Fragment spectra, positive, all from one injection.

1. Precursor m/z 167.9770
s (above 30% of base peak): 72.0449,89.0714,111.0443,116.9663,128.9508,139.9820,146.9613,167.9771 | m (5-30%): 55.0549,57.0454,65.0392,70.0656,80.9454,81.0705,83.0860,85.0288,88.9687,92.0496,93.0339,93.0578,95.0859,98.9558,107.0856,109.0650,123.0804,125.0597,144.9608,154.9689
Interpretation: Losses from the precursor: CO to 139.9820. No formula scored well. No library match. RT = 1.0 min

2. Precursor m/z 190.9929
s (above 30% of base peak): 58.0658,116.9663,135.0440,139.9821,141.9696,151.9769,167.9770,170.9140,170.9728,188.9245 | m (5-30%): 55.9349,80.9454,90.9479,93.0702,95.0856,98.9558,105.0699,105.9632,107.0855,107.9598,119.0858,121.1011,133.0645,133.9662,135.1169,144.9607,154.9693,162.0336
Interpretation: Reads as inorganic or metal-containing ion. A better scan would help confirm this. RT = 1.0 min

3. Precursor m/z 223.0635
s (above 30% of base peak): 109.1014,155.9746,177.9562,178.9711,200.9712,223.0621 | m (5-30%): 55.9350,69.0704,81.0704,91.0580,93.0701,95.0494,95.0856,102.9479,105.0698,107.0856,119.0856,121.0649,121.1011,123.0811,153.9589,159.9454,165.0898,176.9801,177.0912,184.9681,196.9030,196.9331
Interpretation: Reads as inorganic or metal-containing ion. A better scan would help confirm this. RT = 1.0 min

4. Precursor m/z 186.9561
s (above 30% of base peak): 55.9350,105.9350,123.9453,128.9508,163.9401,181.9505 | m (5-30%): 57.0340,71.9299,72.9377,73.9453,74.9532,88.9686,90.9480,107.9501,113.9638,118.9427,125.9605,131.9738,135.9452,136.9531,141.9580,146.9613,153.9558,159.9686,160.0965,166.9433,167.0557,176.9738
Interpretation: Reads as inorganic or metal-containing ion. RT = 1.0 min

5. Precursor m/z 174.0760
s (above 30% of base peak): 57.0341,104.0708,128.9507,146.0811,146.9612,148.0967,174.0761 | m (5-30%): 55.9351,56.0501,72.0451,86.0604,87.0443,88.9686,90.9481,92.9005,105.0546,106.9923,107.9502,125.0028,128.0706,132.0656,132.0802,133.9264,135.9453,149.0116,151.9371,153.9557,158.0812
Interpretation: Ion formula probably C7H12NO4+. RT = 1.0 min

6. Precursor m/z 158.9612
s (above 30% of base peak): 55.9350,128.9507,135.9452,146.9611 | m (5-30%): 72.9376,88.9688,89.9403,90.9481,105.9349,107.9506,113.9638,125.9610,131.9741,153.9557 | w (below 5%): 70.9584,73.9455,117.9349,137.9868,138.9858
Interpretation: Reads as inorganic or metal-containing ion. RT = 1.0 min

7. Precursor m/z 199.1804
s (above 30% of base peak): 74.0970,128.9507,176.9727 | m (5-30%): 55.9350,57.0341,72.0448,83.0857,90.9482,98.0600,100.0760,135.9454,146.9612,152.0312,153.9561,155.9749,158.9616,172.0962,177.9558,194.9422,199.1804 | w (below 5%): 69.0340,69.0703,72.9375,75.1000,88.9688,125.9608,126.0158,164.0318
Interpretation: Ion C11H23N2O+, likely [M+H]+ of C11H22N2O; structure open. RT = 1.0 min

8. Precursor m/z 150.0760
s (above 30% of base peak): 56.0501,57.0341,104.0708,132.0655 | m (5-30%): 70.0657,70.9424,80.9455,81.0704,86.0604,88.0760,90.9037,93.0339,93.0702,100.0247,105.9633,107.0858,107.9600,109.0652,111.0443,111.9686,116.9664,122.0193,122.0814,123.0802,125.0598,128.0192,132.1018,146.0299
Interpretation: Ion C5H12NO4+, likely [M+H]+ of C5H11NO4; structure open. RT = 1.0 min

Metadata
Source given for the study: environmental samples
Instrument: Q Exactive HF
Preparation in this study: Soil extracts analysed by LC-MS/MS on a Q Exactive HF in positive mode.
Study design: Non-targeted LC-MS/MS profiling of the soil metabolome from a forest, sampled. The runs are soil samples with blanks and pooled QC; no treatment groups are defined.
Setting: forest
Material: forest soil
Method: positive mode LC-MS/MS, Q Exactive HF
Dataset: Tuebingen Forest Soil Meta-Metabolome
